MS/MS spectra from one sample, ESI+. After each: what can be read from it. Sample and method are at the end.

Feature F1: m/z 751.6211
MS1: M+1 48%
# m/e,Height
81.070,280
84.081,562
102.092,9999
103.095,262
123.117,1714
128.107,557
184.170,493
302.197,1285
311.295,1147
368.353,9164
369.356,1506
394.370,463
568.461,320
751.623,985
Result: By mass alone: 128.107 C7H14NO+, 123.117 C9H15+, 102.092 C5H12NO+, 84.081 C5H10N+. Tentative formulas, best first: C44H83N2O7+ (score 0.46, explains 79%). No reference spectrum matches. Observed at 6.0 min. Energy setting: 30.

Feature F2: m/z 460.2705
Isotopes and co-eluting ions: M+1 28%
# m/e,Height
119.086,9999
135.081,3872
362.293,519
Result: Tentative composition C26H38NO6+. Estimated probability 0.52. Observed at 6.0 min. Energy setting: 30.
Assigned peaks: 135.081 = C9H11O+; 119.086 = C9H11+

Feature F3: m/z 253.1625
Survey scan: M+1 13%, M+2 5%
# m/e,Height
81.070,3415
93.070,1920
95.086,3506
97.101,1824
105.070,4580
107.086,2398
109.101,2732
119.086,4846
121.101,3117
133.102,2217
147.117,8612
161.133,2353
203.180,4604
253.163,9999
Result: Tentative composition C15H25OS+. Estimated probability 0.58. Observed at 6.1 min. Energy setting: 30.
Assigned peaks: 253.163 = C15H25OS+ (precursor); 203.180 = C15H23+ (H2OS lost); 161.133 = C12H17+ (C3H8OS lost); 147.117 = C11H15+; 133.102 = C10H13+; 121.101 = C9H13+; 119.086 = C9H11+; 109.101 = C8H13+; 107.086 = C8H11+; 105.070 = C8H9+; 97.101 = C7H13+; 95.086 = C7H11+; 93.070 = C7H9+; 81.070 = C6H9+

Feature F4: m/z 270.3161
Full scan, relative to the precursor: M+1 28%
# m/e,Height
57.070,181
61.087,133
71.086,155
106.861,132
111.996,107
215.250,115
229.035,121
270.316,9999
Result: Composition C18H40N+; not identified further. Observed at 6.1 min. Energy setting: 30.

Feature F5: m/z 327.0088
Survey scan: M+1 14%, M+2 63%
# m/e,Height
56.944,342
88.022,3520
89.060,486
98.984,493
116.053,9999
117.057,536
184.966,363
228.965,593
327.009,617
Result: Tentative formulas, best first: C7H16KN2O6S2+ (score 0.10, explains 71%). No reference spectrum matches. Observed at 6.1 min. Energy setting: 30.

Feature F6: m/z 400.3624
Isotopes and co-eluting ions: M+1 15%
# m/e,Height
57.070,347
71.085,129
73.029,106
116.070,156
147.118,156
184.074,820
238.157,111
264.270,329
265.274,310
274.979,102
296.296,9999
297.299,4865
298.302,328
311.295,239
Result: [M+H]+ of C23H46N2O3; probably pendecamaine, CCCCCCCCCCCCCCCC(=O)NCCC[N+](C)(C)CC(=O)[O-] or a near isomer. The selected precursor is its M+1 isotope peak. Estimated probability 0.77. Observed at 6.4 min. Energy setting: 30.

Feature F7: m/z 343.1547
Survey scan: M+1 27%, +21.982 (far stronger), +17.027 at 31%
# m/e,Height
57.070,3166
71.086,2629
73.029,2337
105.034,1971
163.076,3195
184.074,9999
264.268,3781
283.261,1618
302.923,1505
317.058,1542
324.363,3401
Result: By mass alone: 73.029 C3H5O2+, 71.086 C5H11+, 57.070 C4H9+. No formula scored well. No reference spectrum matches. Observed at 6.6 min. Energy setting: 30.

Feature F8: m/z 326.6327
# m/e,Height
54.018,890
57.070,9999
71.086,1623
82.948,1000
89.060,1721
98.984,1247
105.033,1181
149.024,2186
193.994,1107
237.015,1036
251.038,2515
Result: Likely multiply charged ion. Another ion of the same compound would help confirm this. Estimated probability 0.90. The spectrum may be mixed. Observed at 6.8 min. Energy setting: 30.

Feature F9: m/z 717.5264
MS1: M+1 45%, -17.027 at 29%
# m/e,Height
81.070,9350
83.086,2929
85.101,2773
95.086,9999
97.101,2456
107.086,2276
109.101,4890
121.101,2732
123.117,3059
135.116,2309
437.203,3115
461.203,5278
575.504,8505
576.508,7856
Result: Composition C39H75NO8P+; not identified further. The selected precursor is its M+1 isotope peak. Estimated probability 0.97. Observed at 6.8 min. Energy setting: 30.

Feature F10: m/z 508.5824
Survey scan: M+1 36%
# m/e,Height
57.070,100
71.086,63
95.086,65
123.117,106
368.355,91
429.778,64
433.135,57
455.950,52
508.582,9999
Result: Tentative composition C35H74N+. Observed at 6.9 min. Energy setting: 30.

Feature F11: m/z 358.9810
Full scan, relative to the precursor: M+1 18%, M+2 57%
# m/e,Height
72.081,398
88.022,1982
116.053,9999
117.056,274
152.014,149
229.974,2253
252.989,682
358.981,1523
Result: Probably not a sample metabolite as such: aluminium adduct ion, AlC15H8O7S+. Estimated probability 0.62. Observed at 7.0 min. Energy setting: 30.

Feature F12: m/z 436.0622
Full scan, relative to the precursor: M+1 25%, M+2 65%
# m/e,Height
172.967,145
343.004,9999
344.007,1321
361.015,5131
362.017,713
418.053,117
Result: Ion C23H16Cl2N3O2+, likely [M+H]+ of C23H15Cl2N3O2; structure open. Estimated probability 0.88. Observed at 7.1 min. Energy setting: 30.
Assigned peaks: 343.004 = C17H9Cl2N2O2+ (C6H7N lost)
Chance of each structure for C23H15Cl2N3O2 [M+H]+: O=C(Nc1ccccc1)c1cc2ccccc2c(N=Nc2cc(Cl)ccc2Cl)c1O, p=0.48; none of these, p=0.52

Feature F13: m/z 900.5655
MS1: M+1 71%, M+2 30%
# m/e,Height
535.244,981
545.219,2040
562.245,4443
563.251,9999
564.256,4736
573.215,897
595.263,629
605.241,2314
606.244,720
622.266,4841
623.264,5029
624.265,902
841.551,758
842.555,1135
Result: Tentative composition C55H74N5O6+. Another ion of the same compound would help confirm this. Observed at 7.3 min. Energy setting: 30.

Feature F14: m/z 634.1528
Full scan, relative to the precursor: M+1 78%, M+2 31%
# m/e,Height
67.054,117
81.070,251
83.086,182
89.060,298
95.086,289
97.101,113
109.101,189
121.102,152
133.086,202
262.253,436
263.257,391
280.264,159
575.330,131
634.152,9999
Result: By mass alone: 133.086 C6H13O3+, 121.102 C9H13+, 109.101 C8H13+, 95.086 C7H11+, 89.060 C4H9O2+, 83.086 C6H11+, 81.070 C6H9+, 67.054 C5H7+. Often a marker: 133.086 (polyethylene glycol unit), 89.060 (polyethylene glycol unit); isomers are possible. No formula scored well. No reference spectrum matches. Observed at 7.3 min. Energy setting: 30.

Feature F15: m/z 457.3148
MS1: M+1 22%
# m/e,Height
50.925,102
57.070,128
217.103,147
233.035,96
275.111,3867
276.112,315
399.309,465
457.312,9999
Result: Tentative formulas, best first: C23H46NaO7+ (score 0.17, explains 66%). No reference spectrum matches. Observed at 7.4 min. Energy setting: 30.

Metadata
Instrument: Thermo Orbitrap Exploris 120
Treatment: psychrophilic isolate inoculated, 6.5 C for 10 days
Group: psychrophile
Strain: isolate A40
Material: sterilized milk culture
Method: positive ion mode
Run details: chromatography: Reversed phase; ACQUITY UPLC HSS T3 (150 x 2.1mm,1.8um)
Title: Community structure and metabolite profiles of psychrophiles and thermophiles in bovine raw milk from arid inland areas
